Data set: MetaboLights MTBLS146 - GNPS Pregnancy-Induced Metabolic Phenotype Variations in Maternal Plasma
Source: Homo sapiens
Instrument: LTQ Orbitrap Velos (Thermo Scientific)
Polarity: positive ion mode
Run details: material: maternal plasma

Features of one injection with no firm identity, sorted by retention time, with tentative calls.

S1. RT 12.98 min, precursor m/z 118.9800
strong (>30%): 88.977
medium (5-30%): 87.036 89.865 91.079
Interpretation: Likely inorganic or metal-containing ion. A better scan would help confirm this. (p = 0.78)

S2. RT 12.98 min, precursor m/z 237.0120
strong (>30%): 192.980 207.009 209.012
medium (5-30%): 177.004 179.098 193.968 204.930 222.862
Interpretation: Likely inorganic or metal-containing ion. A better scan would help confirm this. (p = 0.71)

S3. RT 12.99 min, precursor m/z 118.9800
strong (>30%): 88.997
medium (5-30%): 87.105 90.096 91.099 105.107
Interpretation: Likely inorganic or metal-containing ion. A better scan would help confirm this. (p = 0.78)

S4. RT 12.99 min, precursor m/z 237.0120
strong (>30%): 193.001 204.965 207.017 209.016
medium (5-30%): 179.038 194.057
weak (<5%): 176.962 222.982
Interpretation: Likely inorganic or metal-containing ion. A better scan would help confirm this. (p = 0.78)

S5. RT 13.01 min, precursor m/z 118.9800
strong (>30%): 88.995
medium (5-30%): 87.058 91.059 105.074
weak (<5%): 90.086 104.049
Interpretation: Likely inorganic or metal-containing ion. A better scan would help confirm this. (p = 0.78)

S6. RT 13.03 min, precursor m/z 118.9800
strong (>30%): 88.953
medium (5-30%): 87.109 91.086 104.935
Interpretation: Likely inorganic or metal-containing ion. A better scan would help confirm this. (p = 0.78)

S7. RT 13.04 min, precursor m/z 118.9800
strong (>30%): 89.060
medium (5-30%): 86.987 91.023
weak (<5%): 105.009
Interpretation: Likely inorganic or metal-containing ion. A better scan would help confirm this. (p = 0.78)

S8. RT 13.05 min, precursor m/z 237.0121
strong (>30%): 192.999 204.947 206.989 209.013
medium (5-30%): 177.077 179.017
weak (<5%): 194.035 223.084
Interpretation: Likely inorganic or metal-containing ion. A better scan would help confirm this. (p = 0.78)

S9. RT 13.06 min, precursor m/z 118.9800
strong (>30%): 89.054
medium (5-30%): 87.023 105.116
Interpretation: Likely inorganic or metal-containing ion. A better scan would help confirm this. (p = 0.78)

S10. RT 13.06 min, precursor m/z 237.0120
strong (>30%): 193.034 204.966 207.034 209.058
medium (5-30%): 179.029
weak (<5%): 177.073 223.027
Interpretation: Likely inorganic or metal-containing ion. A better scan would help confirm this. (p = 0.78)

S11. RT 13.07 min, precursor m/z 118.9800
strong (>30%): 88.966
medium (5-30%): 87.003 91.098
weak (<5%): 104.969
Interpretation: Likely inorganic or metal-containing ion. A better scan would help confirm this. (p = 0.78)

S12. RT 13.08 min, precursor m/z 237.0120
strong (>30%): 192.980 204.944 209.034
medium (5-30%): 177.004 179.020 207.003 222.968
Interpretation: Likely inorganic or metal-containing ion. A better scan would help confirm this. (p = 0.78)

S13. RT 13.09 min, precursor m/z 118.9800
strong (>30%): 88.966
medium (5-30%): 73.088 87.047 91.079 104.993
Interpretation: Likely inorganic or metal-containing ion. A better scan would help confirm this. (p = 0.78)

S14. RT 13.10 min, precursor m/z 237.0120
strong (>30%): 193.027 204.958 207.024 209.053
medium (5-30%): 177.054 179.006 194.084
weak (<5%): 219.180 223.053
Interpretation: Likely inorganic or metal-containing ion. A better scan would help confirm this. (p = 0.78)

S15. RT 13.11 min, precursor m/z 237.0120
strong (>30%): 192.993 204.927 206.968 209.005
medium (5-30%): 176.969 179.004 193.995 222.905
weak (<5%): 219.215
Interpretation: Likely inorganic or metal-containing ion. A better scan would help confirm this. (p = 0.78)
